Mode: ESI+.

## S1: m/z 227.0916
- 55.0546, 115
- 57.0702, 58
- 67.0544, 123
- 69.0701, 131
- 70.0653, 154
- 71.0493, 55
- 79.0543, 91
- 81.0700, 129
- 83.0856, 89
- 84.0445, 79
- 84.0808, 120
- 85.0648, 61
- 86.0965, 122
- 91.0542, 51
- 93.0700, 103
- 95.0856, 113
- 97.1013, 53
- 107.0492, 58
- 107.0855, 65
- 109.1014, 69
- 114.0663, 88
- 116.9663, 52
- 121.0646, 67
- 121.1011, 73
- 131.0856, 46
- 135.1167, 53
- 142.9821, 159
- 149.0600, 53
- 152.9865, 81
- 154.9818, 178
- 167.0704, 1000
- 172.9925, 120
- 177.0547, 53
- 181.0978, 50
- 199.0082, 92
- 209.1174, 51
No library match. Formula: undetermined. Losses from the precursor: C2H4O2 to 167.0704. Low-mass fragments fit 121.1011 C9H13+, 121.0646 C8H9O+, 109.1014 C8H13+, 107.0855 C8H11+, 107.0492 C7H7O+, 97.1013 C7H13+, 95.0856 C7H11+, 93.0700 C7H9+, 91.0542 C7H7+, 85.0648 C5H9O+, 84.0808 C5H10N+, 84.0445 C4H6NO+, 83.0856 C6H11+, 81.0700 C6H9+, 79.0543 C6H7+, 71.0493 C4H7O+, 70.0653 C4H8N+, 69.0701 C5H9+, 67.0544 C5H7+, 57.0702 C4H9+, 55.0546 C4H7+. Commonly read as 70.0653 (proline immonium), though other structures fit. RT 0.3 min.

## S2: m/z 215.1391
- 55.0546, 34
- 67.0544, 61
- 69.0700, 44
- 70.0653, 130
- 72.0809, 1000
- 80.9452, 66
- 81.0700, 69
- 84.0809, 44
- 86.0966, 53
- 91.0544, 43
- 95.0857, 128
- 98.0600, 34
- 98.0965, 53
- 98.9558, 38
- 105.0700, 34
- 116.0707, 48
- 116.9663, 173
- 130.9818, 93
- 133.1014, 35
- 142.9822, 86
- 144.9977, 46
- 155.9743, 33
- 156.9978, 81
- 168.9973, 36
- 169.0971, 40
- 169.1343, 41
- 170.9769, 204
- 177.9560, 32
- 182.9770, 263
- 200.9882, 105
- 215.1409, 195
Likely formula C10H18N2O3 ([M+H]+, ion C10H19N2O3+). RT 0.3 min.
Assigned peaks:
67.0544: C5H7+ loss of C5H12N2O3
69.0700: C5H9+ loss of C5H10N2O3
70.0653: C4H8N+ loss of C6H11NO3
72.0809: C4H10N+ loss of C6H9NO3
81.0700: C6H9+ loss of C4H10N2O3
84.0809: C5H10N+ loss of C5H9NO3
86.0966: C5H12N+ loss of C5H7NO3
91.0544: C7H7+ loss of C3H12N2O3
95.0857: C7H11+ loss of C3H8N2O3
98.0965: C6H12N+ loss of C4H7NO3
116.0707: C5H10NO2+ loss of C5H9NO
169.0971: C8H13N2O2+ loss of C2H6O
169.1343: C9H17N2O+ loss of CH2O2
215.1409: C10H19N2O3+ (precursor)

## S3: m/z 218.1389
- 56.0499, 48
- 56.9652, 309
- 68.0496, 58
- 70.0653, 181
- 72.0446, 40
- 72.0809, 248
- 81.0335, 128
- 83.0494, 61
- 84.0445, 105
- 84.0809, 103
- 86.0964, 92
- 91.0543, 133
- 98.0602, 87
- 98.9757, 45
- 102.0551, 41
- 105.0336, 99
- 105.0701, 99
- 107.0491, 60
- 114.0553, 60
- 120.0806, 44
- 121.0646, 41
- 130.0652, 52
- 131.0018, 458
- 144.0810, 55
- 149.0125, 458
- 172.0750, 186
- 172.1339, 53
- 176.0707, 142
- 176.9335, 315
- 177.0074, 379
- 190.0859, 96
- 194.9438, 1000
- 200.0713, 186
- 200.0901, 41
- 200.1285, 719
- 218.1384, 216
Ion formula C10H20NO4+; adduct and structure open. A better scan would help confirm this. Much of the strong signal is not assigned to this ion. RT 0.5 min.

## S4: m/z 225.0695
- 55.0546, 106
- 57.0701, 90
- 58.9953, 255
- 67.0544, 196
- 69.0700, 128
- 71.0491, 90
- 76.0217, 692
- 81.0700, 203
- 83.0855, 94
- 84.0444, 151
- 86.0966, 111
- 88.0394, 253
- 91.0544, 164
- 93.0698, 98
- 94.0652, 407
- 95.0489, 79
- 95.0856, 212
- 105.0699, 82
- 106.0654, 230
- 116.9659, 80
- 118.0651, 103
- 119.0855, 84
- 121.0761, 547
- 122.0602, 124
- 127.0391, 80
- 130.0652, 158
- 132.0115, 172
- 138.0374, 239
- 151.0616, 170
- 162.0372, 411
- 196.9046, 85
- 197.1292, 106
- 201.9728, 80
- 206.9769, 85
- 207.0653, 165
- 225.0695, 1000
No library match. Ranked ion formulas (unconfirmed): C10H13N2O2S+ (score 0.86, explains 92%). If right, neutral C10H12N2O2S, [M+H]+. Assuming C10H13N2O2S+: main product ions: 162.0372 C9H8NS+, 138.0374 C7H8NS+, 132.0115 C4H6NO2S+, 130.0652 C9H8N+, 122.0602 C7H8NO+, 121.0761 C7H9N2+, 119.0855 C9H11+, 118.0651 C8H8N+, 106.0654 C7H8N+, 105.0699 C8H9+, 95.0856 C7H11+, 95.0489 C6H7O+, 94.0652 C6H8N+, 93.0698 C7H9+, 91.0544 C7H7+, 88.0394 C3H6NO2+, 84.0444 C4H6NO+, 83.0855 C6H11+, 81.0700 C6H9+, 76.0217 C2H6NS+, 71.0491 C4H7O+, 69.0700 C5H9+, 67.0544 C5H7+, 58.9953 C2H3S+, 57.0701 C4H9+, 55.0546 C4H7+. RT 2.3 min.

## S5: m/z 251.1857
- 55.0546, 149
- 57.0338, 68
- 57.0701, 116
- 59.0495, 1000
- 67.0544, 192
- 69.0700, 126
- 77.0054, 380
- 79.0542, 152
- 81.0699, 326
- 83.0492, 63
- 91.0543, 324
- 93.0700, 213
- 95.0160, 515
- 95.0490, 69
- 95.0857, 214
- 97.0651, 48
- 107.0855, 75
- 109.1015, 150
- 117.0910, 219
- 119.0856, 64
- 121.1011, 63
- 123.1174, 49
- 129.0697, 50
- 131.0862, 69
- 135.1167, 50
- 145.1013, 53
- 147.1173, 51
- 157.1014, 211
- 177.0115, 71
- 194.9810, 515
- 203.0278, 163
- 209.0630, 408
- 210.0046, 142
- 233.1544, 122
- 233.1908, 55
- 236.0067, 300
Ion formula probably C12H27O5+. RT 2.4 min.
Assigned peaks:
55.0546: C4H7+ loss of C8H20O5
57.0338: C3H5O+ loss of C9H22O4
57.0701: C4H9+ loss of C8H18O5
59.0495: C3H7O+ loss of C9H20O4
67.0544: C5H7+ loss of C7H20O5
69.0700: C5H9+ loss of C7H18O5
79.0542: C6H7+ loss of C6H20O5
81.0699: C6H9+ loss of C6H18O5
83.0492: C5H7O+ loss of C7H20O4
91.0543: C7H7+ loss of C5H20O5
93.0700: C7H9+ loss of C5H18O5
95.0490: C6H7O+ loss of C6H20O4
95.0857: C7H11+ loss of C5H16O5
97.0651: C6H9O+ loss of C6H18O4
107.0855: C8H11+ loss of C4H16O5
109.1015: C8H13+ loss of C4H14O5
117.0910: C6H13O2+ loss of C6H14O3
119.0856: C9H11+ loss of C3H16O5
121.1011: C9H13+ loss of C3H14O5
123.1174: C9H15+ loss of C3H12O5
131.0862: C10H11+ loss of C2H16O5
135.1167: C10H15+ loss of C2H12O5
147.1173: C11H15+ loss of CH12O5
Ranked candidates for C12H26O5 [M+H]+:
Tetrapropylene glycol, CC(O)COC(C)COC(C)COC(C)CO (16%)
CC(O)COC(C)COCC(C)OCC(C)O (3%)
something else (81%)

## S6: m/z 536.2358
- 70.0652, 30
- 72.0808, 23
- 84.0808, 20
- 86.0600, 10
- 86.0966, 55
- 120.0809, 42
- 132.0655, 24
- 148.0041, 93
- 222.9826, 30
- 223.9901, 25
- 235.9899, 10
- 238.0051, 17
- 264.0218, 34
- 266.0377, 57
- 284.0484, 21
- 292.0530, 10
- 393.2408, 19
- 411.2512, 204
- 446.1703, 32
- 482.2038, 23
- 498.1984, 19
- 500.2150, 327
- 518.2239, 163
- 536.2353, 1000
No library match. Formula: undetermined. Losses from the precursor: 2 H2O to 500.2150. Low-mass fragments fit 132.0655 C5H10NO3+, 120.0809 C8H10N+, 86.0966 C5H12N+, 84.0808 C5H10N+, 72.0808 C4H10N+, 70.0652 C4H8N+. Commonly read as 86.0966 (leucine or isoleucine immonium), though other structures fit. RT 2.4 min.

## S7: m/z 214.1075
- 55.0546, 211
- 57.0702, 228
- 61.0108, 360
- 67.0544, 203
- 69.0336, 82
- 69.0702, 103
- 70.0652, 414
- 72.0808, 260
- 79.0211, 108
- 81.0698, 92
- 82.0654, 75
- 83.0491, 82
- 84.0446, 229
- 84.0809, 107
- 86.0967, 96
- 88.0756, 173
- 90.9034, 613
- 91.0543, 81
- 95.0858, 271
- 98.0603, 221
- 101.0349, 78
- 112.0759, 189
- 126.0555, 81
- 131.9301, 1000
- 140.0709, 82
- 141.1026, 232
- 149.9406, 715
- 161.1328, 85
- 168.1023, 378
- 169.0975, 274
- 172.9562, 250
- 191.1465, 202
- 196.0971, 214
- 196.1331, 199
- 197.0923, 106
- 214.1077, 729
Ion formula probably C10H16NO4+. RT 2.4 min.

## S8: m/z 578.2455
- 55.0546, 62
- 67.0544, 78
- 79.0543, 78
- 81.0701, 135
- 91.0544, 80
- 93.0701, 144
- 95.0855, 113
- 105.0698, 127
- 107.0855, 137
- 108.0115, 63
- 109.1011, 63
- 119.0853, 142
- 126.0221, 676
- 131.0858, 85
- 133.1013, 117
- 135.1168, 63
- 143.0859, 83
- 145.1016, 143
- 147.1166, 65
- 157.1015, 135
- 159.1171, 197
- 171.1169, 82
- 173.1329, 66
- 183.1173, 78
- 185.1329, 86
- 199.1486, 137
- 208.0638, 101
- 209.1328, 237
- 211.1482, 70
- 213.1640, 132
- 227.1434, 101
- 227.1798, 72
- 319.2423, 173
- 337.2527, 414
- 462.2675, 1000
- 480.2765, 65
Ion formula C26H44NO9S2+; adduct and structure open. Class: Steroids and steroid derivatives. RT 2.7 min.
Assigned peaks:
55.0546: C4H7+
67.0544: C5H7+
79.0543: C6H7+
81.0701: C6H9+
91.0544: C7H7+
93.0701: C7H9+
95.0855: C7H11+
105.0698: C8H9+
107.0855: C8H11+
108.0115: C2H6NO2S+
109.1011: C8H13+
119.0853: C9H11+
126.0221: C2H8NO3S+
131.0858: C10H11+
133.1013: C10H13+
135.1168: C10H15+
143.0859: C11H11+
145.1016: C11H13+
147.1166: C11H15+
157.1015: C12H13+
159.1171: C12H15+
171.1169: C13H15+
173.1329: C13H17+
183.1173: C14H15+
185.1329: C14H17+
199.1486: C15H19+
208.0638: C7H14NO4S+
209.1328: C16H17+
211.1482: C16H19+
213.1640: C16H21+
227.1434: C16H19O+
227.1798: C17H23+
319.2423: C24H31+
337.2527: C24H33O+

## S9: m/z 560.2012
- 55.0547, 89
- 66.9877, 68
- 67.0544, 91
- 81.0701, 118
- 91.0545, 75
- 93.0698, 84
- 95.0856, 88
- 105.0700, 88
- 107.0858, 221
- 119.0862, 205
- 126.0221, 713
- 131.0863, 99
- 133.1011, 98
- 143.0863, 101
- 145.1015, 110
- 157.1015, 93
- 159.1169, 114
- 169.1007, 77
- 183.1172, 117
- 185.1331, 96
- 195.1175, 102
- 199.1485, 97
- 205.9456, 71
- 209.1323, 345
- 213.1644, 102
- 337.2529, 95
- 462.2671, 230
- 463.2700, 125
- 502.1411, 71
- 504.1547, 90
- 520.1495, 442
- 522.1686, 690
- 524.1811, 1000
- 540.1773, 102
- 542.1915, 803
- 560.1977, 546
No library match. Ranked ion formulas (unconfirmed): C23H35N3O11P+ (score 0.62, explains 73%). If right, neutral C23H34N3O11P, [M+H]+. Assuming C23H35N3O11P+: main product ions: 542.1915 C23H33N3O10P+, 524.1811 C23H31N3O9P+, 213.1644 C16H21+, 209.1323 C16H17+, 199.1485 C15H19+, 195.1175 C15H15+, 185.1331 C14H17+, 183.1172 C14H15+, 169.1007 C13H13+, 159.1169 C12H15+, 157.1015 C12H13+, 145.1015 C11H13+, 143.0863 C11H11+, 133.1011 C10H13+, 131.0863 C10H11+, 119.0862 C9H11+, 107.0858 C8H11+, 105.0700 C8H9+, 95.0856 C7H11+, 93.0698 C7H9+, 91.0545 C7H7+, 81.0701 C6H9+, 67.0544 C5H7+, 55.0547 C4H7+. Losses from the precursor: H2O to 542.1915, 2 H2O to 524.1811. RT 2.8 min.

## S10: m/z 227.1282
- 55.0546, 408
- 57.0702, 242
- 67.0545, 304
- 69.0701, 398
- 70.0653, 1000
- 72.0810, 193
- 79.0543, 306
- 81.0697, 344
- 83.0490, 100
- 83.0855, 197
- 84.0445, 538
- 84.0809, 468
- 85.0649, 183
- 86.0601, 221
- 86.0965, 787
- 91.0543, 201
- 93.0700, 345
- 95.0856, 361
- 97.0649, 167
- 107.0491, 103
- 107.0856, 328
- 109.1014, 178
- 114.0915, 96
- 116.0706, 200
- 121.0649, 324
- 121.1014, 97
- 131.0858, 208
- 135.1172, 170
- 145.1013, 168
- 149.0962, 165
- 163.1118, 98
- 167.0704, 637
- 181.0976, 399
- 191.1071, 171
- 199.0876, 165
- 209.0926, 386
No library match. Formula: undetermined. Losses from the precursor: 2 H2O to 191.1071, C5H8O4 to 95.0856, C6H10O4 to 81.0697. Low-mass fragments fit 163.1118 C11H15O+, 149.0962 C10H13O+, 135.1172 C10H15+, 121.1014 C9H13+, 121.0649 C8H9O+, 109.1014 C8H13+, 107.0856 C8H11+, 107.0491 C7H7O+, 97.0649 C6H9O+, 95.0856 C7H11+, 93.0700 C7H9+, 91.0543 C7H7+, 86.0965 C5H12N+, 85.0649 C5H9O+, 84.0809 C5H10N+, 83.0855 C6H11+, 83.0490 C5H7O+, 81.0697 C6H9+, 79.0543 C6H7+, 72.0810 C4H10N+, 70.0653 C4H8N+, 69.0701 C5H9+, 67.0545 C5H7+, 57.0702 C4H9+, 55.0546 C4H7+. Commonly read as 91.0543 (benzyl or tropylium), 86.0965 (leucine or isoleucine immonium), 84.0809 (lysine or pipecolate immonium), though other structures fit. RT 3.0 min.

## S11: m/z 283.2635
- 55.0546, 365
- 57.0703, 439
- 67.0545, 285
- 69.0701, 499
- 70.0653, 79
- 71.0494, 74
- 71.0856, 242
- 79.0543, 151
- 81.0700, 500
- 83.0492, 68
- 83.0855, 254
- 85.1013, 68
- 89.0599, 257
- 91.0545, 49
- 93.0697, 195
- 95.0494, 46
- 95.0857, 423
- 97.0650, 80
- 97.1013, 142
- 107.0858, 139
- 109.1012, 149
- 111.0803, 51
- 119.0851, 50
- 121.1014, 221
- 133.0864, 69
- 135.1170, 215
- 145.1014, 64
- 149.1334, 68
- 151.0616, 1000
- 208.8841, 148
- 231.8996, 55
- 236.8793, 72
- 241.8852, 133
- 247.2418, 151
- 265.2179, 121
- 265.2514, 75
Ion formula C18H35O2+; adduct and structure open. RT 3.1 min.
Assigned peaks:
55.0546: C4H7+
57.0703: C4H9+
67.0545: C5H7+
69.0701: C5H9+
71.0494: C4H7O+
71.0856: C5H11+
79.0543: C6H7+
81.0700: C6H9+
83.0492: C5H7O+
83.0855: C6H11+
85.1013: C6H13+ loss of C12H22O2
91.0545: C7H7+ loss of C11H28O2
93.0697: C7H9+ loss of C11H26O2
95.0494: C6H7O+ loss of C12H28O
95.0857: C7H11+ loss of C11H24O2
97.0650: C6H9O+ loss of C12H26O
97.1013: C7H13+ loss of C11H22O2
107.0858: C8H11+ loss of C10H24O2
109.1012: C8H13+ loss of C10H22O2
111.0803: C7H11O+ loss of C11H24O
119.0851: C9H11+ loss of C9H24O2
121.1014: C9H13+ loss of C9H22O2
135.1170: C10H15+ loss of C8H20O2
149.1334: C11H17+ loss of C7H18O2
247.2418: C18H31+ loss of 2 H2O

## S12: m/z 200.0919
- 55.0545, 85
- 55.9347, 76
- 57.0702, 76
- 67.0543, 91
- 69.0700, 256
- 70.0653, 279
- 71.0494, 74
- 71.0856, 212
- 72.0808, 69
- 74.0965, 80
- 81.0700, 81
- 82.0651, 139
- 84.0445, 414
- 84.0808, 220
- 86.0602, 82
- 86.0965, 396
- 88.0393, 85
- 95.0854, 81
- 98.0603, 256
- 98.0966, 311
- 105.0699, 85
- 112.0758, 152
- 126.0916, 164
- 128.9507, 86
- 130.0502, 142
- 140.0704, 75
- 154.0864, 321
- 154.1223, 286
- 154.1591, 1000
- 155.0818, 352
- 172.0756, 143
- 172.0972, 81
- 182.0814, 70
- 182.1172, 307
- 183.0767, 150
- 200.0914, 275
Ion formula C9H14NO4+; adduct and structure open. RT 3.2 min.
Assigned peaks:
55.0545: C4H7+ loss of C5H7NO4
57.0702: C4H9+ loss of C5H5NO4
67.0543: C5H7+ loss of C4H7NO4
69.0700: C5H9+ loss of C4H5NO4
70.0653: C4H8N+ loss of C5H6O4
71.0494: C4H7O+ loss of C5H7NO3
71.0856: C5H11+ loss of C4H3NO4
72.0808: C4H10N+ loss of C5H4O4
81.0700: C6H9+ loss of C3H5NO4
82.0651: C5H8N+ loss of C4H6O4
84.0445: C4H6NO+ loss of C5H8O3
84.0808: C5H10N+ loss of C4H4O4
86.0602: C4H8NO+ loss of C5H6O3
86.0965: C5H12N+ loss of C4H2O4
88.0393: C3H6NO2+ loss of C6H8O2
95.0854: C7H11+ loss of C2H3NO4
98.0603: C5H8NO+ loss of C4H6O3
98.0966: C6H12N+ loss of C3H2O4
105.0699: C8H9+ loss of CH5NO4
112.0758: C6H10NO+ loss of C3H4O3
126.0916: C7H12NO+ loss of C2H2O3
130.0502: C5H8NO3+ loss of C4H6O
140.0704: C7H10NO2+ loss of C2H4O2
154.0864: C8H12NO2+ loss of CH2O2
172.0972: C8H14NO3+ loss of CO
182.0814: C9H12NO3+ loss of H2O
200.0914: C9H14NO4+ (precursor)

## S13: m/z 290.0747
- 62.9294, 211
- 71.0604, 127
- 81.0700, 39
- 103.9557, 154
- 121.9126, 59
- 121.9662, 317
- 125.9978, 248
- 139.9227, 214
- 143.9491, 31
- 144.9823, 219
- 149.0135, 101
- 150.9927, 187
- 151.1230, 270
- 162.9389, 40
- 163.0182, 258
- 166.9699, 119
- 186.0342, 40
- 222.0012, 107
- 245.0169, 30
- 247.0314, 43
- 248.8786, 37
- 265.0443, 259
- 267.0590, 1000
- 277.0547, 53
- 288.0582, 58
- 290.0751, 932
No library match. Formula: undetermined. Low-mass fragments fit 71.0604 C3H7N2+. RT 3.6 min.

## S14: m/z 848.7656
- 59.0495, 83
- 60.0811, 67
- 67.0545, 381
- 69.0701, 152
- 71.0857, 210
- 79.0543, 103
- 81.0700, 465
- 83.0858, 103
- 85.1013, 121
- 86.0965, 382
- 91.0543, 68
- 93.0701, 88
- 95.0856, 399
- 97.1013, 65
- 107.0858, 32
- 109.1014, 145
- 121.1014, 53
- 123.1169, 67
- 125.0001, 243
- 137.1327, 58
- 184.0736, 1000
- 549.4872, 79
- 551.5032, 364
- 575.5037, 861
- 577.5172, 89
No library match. Formula: undetermined. Low-mass fragments fit 137.1327 C10H17+, 123.1169 C9H15+, 121.1014 C9H13+, 109.1014 C8H13+, 97.1013 C7H13+, 95.0856 C7H11+, 93.0701 C7H9+, 91.0543 C7H7+, 86.0965 C5H12N+, 85.1013 C6H13+, 83.0858 C6H11+, 81.0700 C6H9+, 79.0543 C6H7+, 71.0857 C5H11+, 69.0701 C5H9+, 67.0545 C5H7+, 60.0811 C3H10N+, 59.0495 C3H7O+. RT 3.7 min.

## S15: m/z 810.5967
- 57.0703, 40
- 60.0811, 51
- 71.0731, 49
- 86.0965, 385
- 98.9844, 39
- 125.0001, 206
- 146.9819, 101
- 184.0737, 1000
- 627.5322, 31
Ion formula probably C44H86NNaO8P+. This ion alone may not settle the call. RT 3.8 min.
Assigned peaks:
57.0703: C4H9+
60.0811: C3H10N+
86.0965: C5H12N+
146.9819: C2H5NaO4P+

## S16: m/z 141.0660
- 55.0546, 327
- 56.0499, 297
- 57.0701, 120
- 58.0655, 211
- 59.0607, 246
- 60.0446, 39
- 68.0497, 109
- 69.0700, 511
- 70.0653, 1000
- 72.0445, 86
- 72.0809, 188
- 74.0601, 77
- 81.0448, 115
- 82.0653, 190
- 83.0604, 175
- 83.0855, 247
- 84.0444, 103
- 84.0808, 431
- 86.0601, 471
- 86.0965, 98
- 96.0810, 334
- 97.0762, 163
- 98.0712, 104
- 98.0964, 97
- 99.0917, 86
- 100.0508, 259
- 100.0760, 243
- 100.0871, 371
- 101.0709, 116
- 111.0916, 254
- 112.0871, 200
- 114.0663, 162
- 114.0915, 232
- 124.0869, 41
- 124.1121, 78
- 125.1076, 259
Ion formula probably C6H9N2O2+. RT 5.1 min.
Assigned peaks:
55.0546: C4H7+ loss of C2H2N2O2
56.0499: C3H6N+ loss of C3H3NO2
57.0701: C4H9+ loss of C2N2O2
58.0655: C3H8N+ loss of C3HNO2
59.0607: C2H7N2+ loss of C4H2O2
68.0497: C4H6N+ loss of C2H3NO2
69.0700: C5H9+ loss of CN2O2
70.0653: C4H8N+ loss of C2HNO2
72.0445: C3H6NO+ loss of C3H3NO
74.0601: C3H8NO+ loss of C3HNO
81.0448: C4H5N2+ loss of C2H4O2
82.0653: C5H8N+ loss of CHNO2
83.0604: C4H7N2+ loss of C2H2O2
84.0444: C4H6NO+ loss of C2H3NO
86.0601: C4H8NO+ loss of C2HNO
97.0762: C5H9N2+ loss of CO2

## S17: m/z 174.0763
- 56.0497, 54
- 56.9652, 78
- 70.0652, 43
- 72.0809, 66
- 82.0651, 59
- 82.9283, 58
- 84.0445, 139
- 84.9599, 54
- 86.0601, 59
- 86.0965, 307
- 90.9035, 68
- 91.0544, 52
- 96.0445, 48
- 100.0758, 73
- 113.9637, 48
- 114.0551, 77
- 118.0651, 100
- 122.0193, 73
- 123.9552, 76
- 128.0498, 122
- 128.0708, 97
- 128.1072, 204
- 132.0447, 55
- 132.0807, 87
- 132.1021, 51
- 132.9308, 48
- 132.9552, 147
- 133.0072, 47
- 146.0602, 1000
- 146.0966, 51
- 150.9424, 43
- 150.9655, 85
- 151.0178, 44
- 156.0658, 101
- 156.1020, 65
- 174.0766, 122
Ion formula probably C7H12NO4+. The call may need more than this one scan. Much of the strong signal is not assigned to this ion. RT 6.1 min.

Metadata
Mass spectrometer: Q Exactive
Method: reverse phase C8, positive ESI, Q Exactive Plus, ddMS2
Run type: blank
Project: Mice GIMap Large-Intestine Positive
